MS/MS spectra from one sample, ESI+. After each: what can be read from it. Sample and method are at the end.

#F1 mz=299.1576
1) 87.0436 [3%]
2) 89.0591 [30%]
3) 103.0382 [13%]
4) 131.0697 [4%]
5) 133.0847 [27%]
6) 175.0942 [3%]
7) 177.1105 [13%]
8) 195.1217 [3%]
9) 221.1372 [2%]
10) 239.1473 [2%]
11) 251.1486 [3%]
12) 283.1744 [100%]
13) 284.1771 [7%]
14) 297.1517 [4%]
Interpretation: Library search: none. No formula scored well. Small ions: 103.0382 C4H7O3+, 89.0591 C4H9O2+. tR 2.2 min.

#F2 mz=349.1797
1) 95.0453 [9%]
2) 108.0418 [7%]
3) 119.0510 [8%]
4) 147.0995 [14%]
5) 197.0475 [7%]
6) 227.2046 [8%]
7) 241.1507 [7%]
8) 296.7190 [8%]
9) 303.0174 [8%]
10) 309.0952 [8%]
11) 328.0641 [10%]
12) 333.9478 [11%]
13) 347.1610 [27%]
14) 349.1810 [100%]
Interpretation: Tentative composition C14H26N3O7+. The selected precursor is its M+1 isotope peak. tR 2.2 min.

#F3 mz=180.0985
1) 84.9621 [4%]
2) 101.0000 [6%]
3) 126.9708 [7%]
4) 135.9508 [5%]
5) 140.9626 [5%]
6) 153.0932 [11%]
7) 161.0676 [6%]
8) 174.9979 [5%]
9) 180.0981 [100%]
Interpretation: Tentative composition C8H15NNaO2+. This scan alone may not settle the call. tR 2.3 min.

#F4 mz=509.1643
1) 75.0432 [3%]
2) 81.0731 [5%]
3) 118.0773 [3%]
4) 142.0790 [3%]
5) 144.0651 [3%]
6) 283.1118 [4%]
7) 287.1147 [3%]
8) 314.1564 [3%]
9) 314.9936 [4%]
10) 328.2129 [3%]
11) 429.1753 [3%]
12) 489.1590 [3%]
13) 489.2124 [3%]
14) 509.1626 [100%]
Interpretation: Tentative composition C22H30NaO12+. This scan alone may not settle the call. tR 2.3 min.

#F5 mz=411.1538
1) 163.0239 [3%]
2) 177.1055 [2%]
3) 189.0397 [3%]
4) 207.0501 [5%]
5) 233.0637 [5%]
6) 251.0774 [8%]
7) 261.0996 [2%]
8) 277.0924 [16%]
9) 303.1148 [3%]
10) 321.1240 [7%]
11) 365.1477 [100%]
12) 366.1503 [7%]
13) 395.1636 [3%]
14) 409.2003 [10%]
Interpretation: Ion C22H23N2O6+, likely [M+H]+ of C22H22N2O6; structure open. This scan alone may not settle the call. Estimated probability 0.73. tR 2.3 min.
Possible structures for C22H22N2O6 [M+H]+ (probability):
COc1cccc(C2NC(Cc3ccccc3)(C(=O)O)C3C(=O)N(C)C(=O)C23)c1O: 0.14
CCC1(C(=O)O)NC(c2cccc(OC)c2O)C2C(=O)N(c3ccccc3)C(=O)C21: 0.13
COc1cccc(C2NC(C)(C(=O)O)C3C(=O)N(Cc4ccccc4)C(=O)C23)c1O: 0.03
COc1ccc(C2NC(C)(C(=O)O)C3C(=O)N(Cc4ccccc4)C(=O)C23)c(O)c1: 0.03
something else: 0.67
Peak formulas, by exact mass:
277.0924 C14H15NO5+•
321.1240 C19H17N2O3+ (loss of C3H6O3)
365.1477 C21H21N2O4+ (loss of CH2O2)

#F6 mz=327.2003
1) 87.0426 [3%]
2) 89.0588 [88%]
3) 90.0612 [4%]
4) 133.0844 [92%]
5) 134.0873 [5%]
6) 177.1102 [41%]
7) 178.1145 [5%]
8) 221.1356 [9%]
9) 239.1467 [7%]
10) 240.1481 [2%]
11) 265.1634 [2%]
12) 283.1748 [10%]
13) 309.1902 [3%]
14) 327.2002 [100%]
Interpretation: Tentative composition C14H31O8+. This scan alone may not settle the call. tR 2.3 min.

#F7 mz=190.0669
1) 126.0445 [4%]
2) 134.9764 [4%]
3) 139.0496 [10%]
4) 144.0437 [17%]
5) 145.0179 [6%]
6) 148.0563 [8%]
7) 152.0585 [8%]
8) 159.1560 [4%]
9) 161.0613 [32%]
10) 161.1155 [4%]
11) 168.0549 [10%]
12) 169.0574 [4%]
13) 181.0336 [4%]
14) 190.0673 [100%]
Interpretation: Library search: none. No formula scored well. Neutral losses: C2H2O to 148.0563. tR 2.4 min.

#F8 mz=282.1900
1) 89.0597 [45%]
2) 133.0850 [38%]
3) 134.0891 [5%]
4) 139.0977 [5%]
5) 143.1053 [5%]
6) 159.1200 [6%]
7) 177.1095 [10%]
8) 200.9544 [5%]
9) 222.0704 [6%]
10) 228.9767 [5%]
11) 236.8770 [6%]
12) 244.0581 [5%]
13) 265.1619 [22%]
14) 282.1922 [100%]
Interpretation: Composition C12H28NO6+; not identified further. This scan alone may not settle the call. tR 2.4 min.

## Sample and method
Organism: Homo sapiens
MS platform: maXis
Study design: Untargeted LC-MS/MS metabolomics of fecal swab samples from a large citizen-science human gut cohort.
Material: feces
Extract: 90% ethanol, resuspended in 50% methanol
Title: AmericanGut3K dataset
